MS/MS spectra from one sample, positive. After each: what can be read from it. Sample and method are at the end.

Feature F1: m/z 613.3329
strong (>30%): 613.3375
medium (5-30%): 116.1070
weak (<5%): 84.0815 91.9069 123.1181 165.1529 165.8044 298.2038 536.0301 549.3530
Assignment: Tentative formulas, best first: C30H49N2O11+, score 0.12. By mass alone: 116.1070 C6H14NO+, 84.0815 C5H10N+. Retention 3.2 min.

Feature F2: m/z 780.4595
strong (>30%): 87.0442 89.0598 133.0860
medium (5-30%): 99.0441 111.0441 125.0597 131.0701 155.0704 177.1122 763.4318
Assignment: By mass alone: 155.0704 C8H11O3+, 133.0860 C6H13O3+, 125.0597 C7H9O2+, 111.0441 C6H7O2+, 99.0441 C5H7O2+, 89.0598 C4H9O2+, 87.0442 C4H7O2+. Retention 3.3 min.

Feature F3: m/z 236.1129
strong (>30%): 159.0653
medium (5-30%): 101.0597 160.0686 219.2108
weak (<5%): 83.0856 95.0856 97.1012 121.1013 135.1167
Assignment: Tentatively triacetin, CC(=O)OCC(COC(C)=O)OC(C)=O (C9H14O6, [M+NH4]+). Confidence 0.69. Retention 3.3 min.
Peak formulas, by exact mass: m/z 83.0856 C6H11+ (C3H7NO6 lost); m/z 95.0856 C7H11+ (C2H7NO6 lost); m/z 97.1012 C7H13+ (C2H5NO6 lost); m/z 101.0597 C5H9O2+ (C4H9NO4 lost); m/z 159.0653 C7H11O4+ (C2H7NO2 lost)
Chance of each structure for C9H14O6 [M+NH4]+: triacetin, CC(=O)OCC(COC(C)=O)OC(C)=O (0.69); 1,1-diacetyloxypropan-2-yl acetate, CC(=O)OC(C)C(OC(C)=O)OC(C)=O (0.06); not listed (0.25)

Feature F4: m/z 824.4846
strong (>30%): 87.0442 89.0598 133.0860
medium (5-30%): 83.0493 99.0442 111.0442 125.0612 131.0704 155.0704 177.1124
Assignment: Tentative composition C36H74NO19+. Confidence 0.59. Retention 3.3 min.
Peak formulas, by exact mass: m/z 83.0493 C5H7O+; m/z 87.0442 C4H7O2+; m/z 89.0598 C4H9O2+; m/z 99.0442 C5H7O2+; m/z 111.0442 C6H7O2+; m/z 131.0704 C6H11O3+; m/z 133.0860 C6H13O3+; m/z 155.0704 C8H11O3+; m/z 177.1124 C8H17O4+
Chance of each structure for C36H70O19 [M+NH4]+: OCCOCCOCCOCCOCCOCCOCCOCCOC1COC2C(OCCOCCOCCOCCOCCOCCOCCO)COC12 (in silico) (0.09); OCCOCCOCCOCCOCCOCCOCCOCCOCCOC1COC2C(OCCOCCOCCOCCOCCOCCO)COC12 (in silico) (0.03); not listed (0.88)

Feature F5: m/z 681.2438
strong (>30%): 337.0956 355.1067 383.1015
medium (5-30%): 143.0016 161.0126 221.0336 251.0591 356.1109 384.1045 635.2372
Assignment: Tentative formulas, best first: C29H47O14P2+, score 0.13. Neutral losses: CH2O2 to 635.2372. Retention 3.4 min.

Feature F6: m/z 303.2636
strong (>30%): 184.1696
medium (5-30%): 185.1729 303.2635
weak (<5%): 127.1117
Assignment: Tentatively CCCCCCCC(=O)NCCC[N+](C)(C)CC(O)CO (C16H35N2O3, [M]+). Confidence 0.51. Retention 3.5 min.
Peak formulas, by exact mass: m/z 127.1117 C8H15O+ (C8H20N2O2 lost); m/z 184.1696 C11H22NO+ (C5H13NO2 lost); m/z 303.2635 C16H35N2O3+ (precursor)
Chance of each structure for C16H35N2O3 [M]+: CCCCCCCC(=O)NCCC[N+](C)(C)CC(O)CO (0.51); not listed (0.49)

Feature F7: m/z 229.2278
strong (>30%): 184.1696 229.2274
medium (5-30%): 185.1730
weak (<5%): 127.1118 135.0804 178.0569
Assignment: [M+H]+ of C13H28N2O, probably N-[3-(dimethylamino)propyl]octanamide, CCCCCCCC(=O)NCCCN(C)C. Class: Fatty Acyls. Confidence 0.78. Retention 3.6 min.
Peak formulas, by exact mass: m/z 127.1118 C8H15O+ (*C(=O)CCCCCCC); m/z 184.1696 C11H22NO+ (C2H7N lost); m/z 229.2274 C13H29N2O+ (precursor)
Chance of each structure for C13H28N2O [M+H]+: N-[3-(dimethylamino)propyl]octanamide, CCCCCCCC(=O)NCCCN(C)C (0.78); not listed (0.22)

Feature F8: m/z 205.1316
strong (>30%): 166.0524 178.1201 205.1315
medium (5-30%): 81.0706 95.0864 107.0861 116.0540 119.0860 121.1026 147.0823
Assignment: Neutral losses: HCN to 178.1201. By mass alone: 107.0861 C8H11+, 81.0706 C6H9+. Retention 3.6 min.

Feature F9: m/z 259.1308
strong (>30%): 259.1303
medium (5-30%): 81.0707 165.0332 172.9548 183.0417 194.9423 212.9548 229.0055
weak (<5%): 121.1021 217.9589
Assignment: No annotation. Retention 3.6 min.

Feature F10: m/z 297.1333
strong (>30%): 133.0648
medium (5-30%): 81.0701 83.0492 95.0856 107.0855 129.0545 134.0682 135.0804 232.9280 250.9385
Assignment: Tentative composition C15H21O6+. Confidence 0.66. Retention 3.7 min.
Peak formulas, by exact mass: m/z 81.0701 C6H9+; m/z 83.0492 C5H7O+; m/z 95.0856 C7H11+; m/z 107.0855 C8H11+ (C7H10O6 lost); m/z 129.0545 C6H9O3+ (C9H12O3 lost); m/z 133.0648 C9H9O+ (C6H12O5 lost); m/z 135.0804 C9H11O+ (C6H10O5 lost)

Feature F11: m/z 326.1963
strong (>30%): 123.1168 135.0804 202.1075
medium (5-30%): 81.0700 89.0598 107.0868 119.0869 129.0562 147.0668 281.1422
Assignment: Tentative composition C17H28NO5+. Confidence 0.82. Retention 3.7 min.
Peak formulas, by exact mass: m/z 81.0700 C6H9+; m/z 135.0804 C9H11O+ (C8H17NO4 lost); m/z 202.1075 C9H16NO4+ (C8H12O lost)

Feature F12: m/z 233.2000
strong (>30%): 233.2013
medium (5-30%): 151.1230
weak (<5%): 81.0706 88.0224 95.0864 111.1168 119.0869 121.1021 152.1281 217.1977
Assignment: Ion C15H25N2+, likely [M+H]+ of C15H24N2; structure open. Confidence 0.74. Retention 3.8 min.
Peak formulas, by exact mass: m/z 81.0706 C6H9+ (C9H16N2 lost); m/z 95.0864 C7H11+ (C8H14N2 lost); m/z 111.1168 C8H15+ (C7H10N2 lost); m/z 151.1230 C9H15N2+ (C6H10 lost); m/z 233.2013 C15H25N2+ (precursor)

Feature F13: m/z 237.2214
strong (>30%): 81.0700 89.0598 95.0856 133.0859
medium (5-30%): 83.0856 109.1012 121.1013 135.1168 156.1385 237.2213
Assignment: Composition C16H29O+; not identified further. Retention 3.8 min.

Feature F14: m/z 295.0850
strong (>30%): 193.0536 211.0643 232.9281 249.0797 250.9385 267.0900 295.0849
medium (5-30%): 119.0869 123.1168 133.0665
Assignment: Neutral losses: CO to 267.0900, CH2O2 to 249.0797. Retention 3.8 min.

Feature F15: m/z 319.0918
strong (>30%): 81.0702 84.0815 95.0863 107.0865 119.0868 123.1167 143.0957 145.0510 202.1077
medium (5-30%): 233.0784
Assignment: By mass alone: 95.0863 C7H11+, 84.0815 C5H10N+, 81.0702 C6H9+. Retention 3.8 min.

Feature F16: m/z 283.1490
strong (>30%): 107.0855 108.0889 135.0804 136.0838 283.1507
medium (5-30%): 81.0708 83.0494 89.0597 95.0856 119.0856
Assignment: By mass alone: 135.0804 C9H11O+, 119.0856 C9H11+, 107.0855 C8H11+, 95.0856 C7H11+, 89.0597 C4H9O2+, 83.0494 C5H7O+. Retention 3.8 min.

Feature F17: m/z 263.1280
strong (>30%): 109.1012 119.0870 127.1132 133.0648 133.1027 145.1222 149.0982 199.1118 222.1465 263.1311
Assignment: Neutral losses: CH2O2 + H2O to 199.1118. By mass alone: 109.1012 C8H13+. Retention 3.8 min.

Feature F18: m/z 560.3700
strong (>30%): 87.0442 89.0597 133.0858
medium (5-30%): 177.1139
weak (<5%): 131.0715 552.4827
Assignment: By mass alone: 89.0597 C4H9O2+, 87.0442 C4H7O2+. Retention 3.8 min.

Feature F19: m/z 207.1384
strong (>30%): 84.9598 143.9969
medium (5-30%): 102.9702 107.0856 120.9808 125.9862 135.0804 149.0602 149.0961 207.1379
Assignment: Tentative composition C13H19O2+. This scan alone may not settle the call. Some main peaks are unassigned, so the spectrum may be mixed. Retention 3.9 min.

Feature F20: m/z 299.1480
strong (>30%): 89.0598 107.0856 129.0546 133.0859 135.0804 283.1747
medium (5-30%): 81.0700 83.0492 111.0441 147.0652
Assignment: Tentative composition C15H23O6+. Confidence 0.63. Retention 3.9 min.
Peak formulas, by exact mass: m/z 81.0700 C6H9+; m/z 83.0492 C5H7O+; m/z 89.0598 C4H9O2+; m/z 107.0856 C8H11+ (C7H12O6 lost); m/z 111.0441 C6H7O2+ (C9H16O4 lost); m/z 129.0546 C6H9O3+ (C9H14O3 lost); m/z 133.0859 C6H13O3+ (C9H10O3 lost); m/z 135.0804 C9H11O+ (C6H12O5 lost); m/z 147.0652 C6H11O4+ (C9H12O2 lost)

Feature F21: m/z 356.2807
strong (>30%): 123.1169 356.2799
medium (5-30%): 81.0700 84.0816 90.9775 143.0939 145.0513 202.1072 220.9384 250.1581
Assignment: Tentative formulas, best first: C20H38NO4+, score 0.51. Under C20H38NO4+: peaks explained: 202.1072 C9H16NO4+, 84.0816 C5H10N+, 81.0700 C6H9+. Retention 3.9 min.

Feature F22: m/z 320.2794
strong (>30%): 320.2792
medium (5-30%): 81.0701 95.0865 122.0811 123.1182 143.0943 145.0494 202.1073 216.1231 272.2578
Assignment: Tentative composition C17H38NO4+. This spectrum alone may not be enough to confirm it. Confidence 0.59. Retention 3.9 min.
Peak formulas, by exact mass: m/z 81.0701 C6H9+; m/z 95.0865 C7H11+; m/z 122.0811 C4H12NO3+ (C13H26O lost); m/z 272.2578 C16H34NO2+ (CH4O2 lost); m/z 320.2792 C17H38NO4+ (precursor)

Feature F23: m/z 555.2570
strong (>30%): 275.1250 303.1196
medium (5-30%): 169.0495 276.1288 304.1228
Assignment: Tentative formulas, best first: C24H44O12P+, score 0.30. Retention 3.9 min.

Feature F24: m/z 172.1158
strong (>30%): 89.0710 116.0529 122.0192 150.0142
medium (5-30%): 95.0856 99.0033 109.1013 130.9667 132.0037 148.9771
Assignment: Tentative composition C9H18NS+. Some main peaks are unassigned, so the spectrum may be mixed. Retention 3.9 min.

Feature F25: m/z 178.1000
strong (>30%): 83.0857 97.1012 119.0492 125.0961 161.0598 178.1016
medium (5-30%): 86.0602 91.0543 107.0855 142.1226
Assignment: Neutral losses: HCl to 142.1226. By mass alone: 142.1226 C8H16NO+, 125.0961 C8H13O+, 107.0855 C8H11+, 97.1012 C7H13+, 86.0602 C4H8NO+, 83.0857 C6H11+. Retention 3.9 min.

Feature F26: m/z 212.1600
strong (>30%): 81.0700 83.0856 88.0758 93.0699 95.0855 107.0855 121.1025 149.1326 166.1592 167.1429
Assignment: Unassigned. Retention 3.9 min.

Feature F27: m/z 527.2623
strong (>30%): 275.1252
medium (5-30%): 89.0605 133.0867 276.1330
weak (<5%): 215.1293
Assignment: Tentative composition C28H40NaO8+. Confidence 0.79. Retention 3.9 min.
Peak formulas, by exact mass: m/z 275.1252 C14H20NaO4+; m/z 276.1330 C14H21NaO4+•

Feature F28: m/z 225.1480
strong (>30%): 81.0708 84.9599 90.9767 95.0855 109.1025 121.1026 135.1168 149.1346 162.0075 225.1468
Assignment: By mass alone: 95.0855 C7H11+. Retention 4.0 min.

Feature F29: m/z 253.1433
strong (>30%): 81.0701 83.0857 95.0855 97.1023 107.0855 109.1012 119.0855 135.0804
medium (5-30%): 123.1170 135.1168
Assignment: Ion C14H21O4+, likely [M+H]+ of C14H20O4; structure open. Class: Benzene and substituted derivatives. Confidence 0.87. Retention 4.0 min.
Peak formulas, by exact mass: m/z 81.0701 C6H9+ (C8H12O4 lost); m/z 83.0857 C6H11+ (C8H10O4 lost); m/z 95.0855 C7H11+ (C7H10O4 lost); m/z 107.0855 C8H11+ (C6H10O4 lost); m/z 109.1012 C8H13+ (C6H8O4 lost); m/z 119.0855 C9H11+ (C5H10O4 lost); m/z 135.0804 C9H11O+ (C5H10O3 lost)
Chance of each structure for C14H20O4 [M+H]+: Cc1ccc(C2OCC(CO)(CO)CO2)cc1C (0.26); not listed (0.74)

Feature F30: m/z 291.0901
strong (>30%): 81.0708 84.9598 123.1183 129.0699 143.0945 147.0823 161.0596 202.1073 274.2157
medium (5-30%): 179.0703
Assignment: By mass alone: 129.0699 C10H9+. Retention 4.0 min.

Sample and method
The study covers: Homo sapiens, Propionibacterium acnes
MS platform: Q Exactive
Preparation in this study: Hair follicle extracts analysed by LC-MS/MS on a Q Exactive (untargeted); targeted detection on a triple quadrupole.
Title: hair follicles propimycin detection
